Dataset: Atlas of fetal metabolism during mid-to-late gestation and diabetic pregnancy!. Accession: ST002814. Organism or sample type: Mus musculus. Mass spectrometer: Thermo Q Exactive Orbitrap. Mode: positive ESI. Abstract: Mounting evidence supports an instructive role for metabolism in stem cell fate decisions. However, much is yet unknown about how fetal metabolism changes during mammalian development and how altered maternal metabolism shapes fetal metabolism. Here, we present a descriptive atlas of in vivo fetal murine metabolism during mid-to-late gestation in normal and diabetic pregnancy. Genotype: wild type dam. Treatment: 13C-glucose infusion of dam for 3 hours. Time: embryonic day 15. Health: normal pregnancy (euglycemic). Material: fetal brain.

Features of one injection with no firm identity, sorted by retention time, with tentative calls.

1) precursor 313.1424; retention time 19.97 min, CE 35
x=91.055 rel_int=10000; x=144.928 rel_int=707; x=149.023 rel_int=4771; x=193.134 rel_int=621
Likely Benzyl butyl phthalate, CCCCOC(=O)c1ccccc1C(=O)OCc1ccccc1 or a close isomer (C19H20O4, [M+H]+). Likely class: Benzene and substituted derivatives. Confidence 0.86.
Fragment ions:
- 91.055 C7H7+
- 149.023 C8H5O3+
Structure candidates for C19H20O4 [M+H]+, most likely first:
- Benzyl butyl phthalate, CCCCOC(=O)c1ccccc1C(=O)OCc1ccccc1, p=0.86
- other, p=0.14

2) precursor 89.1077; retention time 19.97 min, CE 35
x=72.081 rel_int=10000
Ion C4H13N2+, likely [M+H]+ of C4H12N2; structure open. Likely class: Organonitrogen compounds. Confidence 0.75.
Fragment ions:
- 72.081 C4H10N+
Structure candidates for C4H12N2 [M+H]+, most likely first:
- Putrescine, NCCCCN, p=0.08
- 1,1-Dimethylethylenediamine, CN(C)CCN, p=0.05
- N'-methylpropane-1,3-diamine, CNCCCN, p=0.04
- N-Ethylethylenediamine, CCNCCN, p=0.03
- other, p=0.80

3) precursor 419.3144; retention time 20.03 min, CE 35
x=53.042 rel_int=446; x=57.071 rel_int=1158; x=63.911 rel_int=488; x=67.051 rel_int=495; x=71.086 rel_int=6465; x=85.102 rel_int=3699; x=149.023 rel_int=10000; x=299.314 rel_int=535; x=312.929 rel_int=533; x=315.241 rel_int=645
Ion C26H43O4+, likely [M+H]+ of C26H42O4; structure open. Likely class: Benzene and substituted derivatives. Confidence 0.97.
Fragment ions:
- 57.071 C4H9+
- 71.086 C5H11+
- 85.102 C6H13+
- 149.023 C8H5O3+
Structure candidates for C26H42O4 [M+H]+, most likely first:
- Diisononyl phthalate, CC(C)CCCCCCOC(=O)c1ccccc1C(=O)OCCCCCCC(C)C, p=0.30
- Bis(3,5,5-trimethylhexyl) phthalate, CC(CCOC(=O)c1ccccc1C(=O)OCCC(C)CC(C)(C)C)CC(C)(C)C, p=0.05
- bis(2,4-dimethylheptyl) benzene-1,2-dicarboxylate, CCCC(C)CC(C)COC(=O)c1ccccc1C(=O)OCC(C)CC(C)CCC, p=0.03
- other, p=0.62

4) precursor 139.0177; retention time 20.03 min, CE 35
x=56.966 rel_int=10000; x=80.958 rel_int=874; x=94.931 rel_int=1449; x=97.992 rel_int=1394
Likely inorganic or metal-containing ion. Confidence 0.65.

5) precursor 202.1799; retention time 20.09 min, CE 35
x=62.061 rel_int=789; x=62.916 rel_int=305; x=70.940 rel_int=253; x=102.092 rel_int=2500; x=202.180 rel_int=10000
Likely 4-Hydroxy-1-(2-hydroxyethyl)-2,2,6,6-tetramethylpiperidine, CC1(C)CC(O)CC(C)(C)N1CCO (C11H23NO2, [M+H]+). Confidence 0.77.
Fragment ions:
- 62.061 C2H8NO+
- 102.092 C5H12NO+
- 202.180 C11H24NO2+ (precursor)
Structure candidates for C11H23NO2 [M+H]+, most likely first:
- 4-Hydroxy-1-(2-hydroxyethyl)-2,2,6,6-tetramethylpiperidine, CC1(C)CC(O)CC(C)(C)N1CCO, p=0.77
- other, p=0.23

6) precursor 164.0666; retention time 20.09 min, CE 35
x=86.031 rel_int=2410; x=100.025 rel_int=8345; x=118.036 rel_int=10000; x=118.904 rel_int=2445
Reads as magnesium adduct ion (MgC6H10N3O+). This scan alone may not settle the call. Confidence 0.88.

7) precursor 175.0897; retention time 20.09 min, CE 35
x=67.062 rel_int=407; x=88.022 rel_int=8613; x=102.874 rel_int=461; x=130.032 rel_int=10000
Ion C7H15N2OS+, likely [M+H]+ of C7H14N2OS; structure open. Confidence 0.74.
Fragment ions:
- 88.022 C3H6NS+
- 130.032 C5H8NOS+
Structure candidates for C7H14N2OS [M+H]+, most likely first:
- N,N-dimethylmorpholine-4-carbothioamide, CN(C)C(=S)N1CCOCC1, p=0.33
- other, p=0.67

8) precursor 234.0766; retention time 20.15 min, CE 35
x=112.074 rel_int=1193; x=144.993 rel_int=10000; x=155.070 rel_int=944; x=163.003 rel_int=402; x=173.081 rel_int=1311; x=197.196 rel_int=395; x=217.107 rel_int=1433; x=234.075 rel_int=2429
[M+Na]+ of C7H17NO4S; best candidate, uncertain: C[N+](C)(CCO)CCCS(=O)(=O)[O-]. Likely class: Organic sulfonic acids and derivatives. Confidence 0.59.
Fragment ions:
- 112.074 C4H11NNaO+
- 144.993 C3H6NaO3S+
- 163.003 C3H8NaO4S+
- 234.075 C7H17NNaO4S+ (precursor)
Structure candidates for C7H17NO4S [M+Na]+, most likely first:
- C[N+](C)(CCO)CCCS(=O)(=O)[O-], p=0.59
- other, p=0.41
